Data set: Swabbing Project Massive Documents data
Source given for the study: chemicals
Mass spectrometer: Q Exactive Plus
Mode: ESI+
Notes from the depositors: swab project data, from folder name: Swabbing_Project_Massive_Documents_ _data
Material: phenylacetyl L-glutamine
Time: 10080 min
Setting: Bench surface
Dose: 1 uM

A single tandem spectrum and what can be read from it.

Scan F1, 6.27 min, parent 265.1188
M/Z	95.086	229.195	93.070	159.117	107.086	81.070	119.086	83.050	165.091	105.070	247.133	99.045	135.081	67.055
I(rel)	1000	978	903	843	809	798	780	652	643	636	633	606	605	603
ann	C7H11+ (loss of C6H6N2O4)	-	C7H9+ (loss of C6H8N2O4)	C12H15+ (loss of CH2N2O4)	C8H11+ (loss of C5H6N2O4)	C6H9+ (loss of C7H8N2O4)	C9H11+ (loss of C4H6N2O4)	C5H7O+ (loss of C8H10N2O3)	C10H13O2+ (loss of C3H4N2O2)	C8H9+ (loss of C5H8N2O4)	-	C5H7O2+ (loss of C8H10N2O2)	C9H11O+ (loss of C4H6N2O3)	C5H7+ (loss of C8H10N2O4)
Ion formula C13H17N2O4+; adduct and structure open. This scan alone may not settle the call.
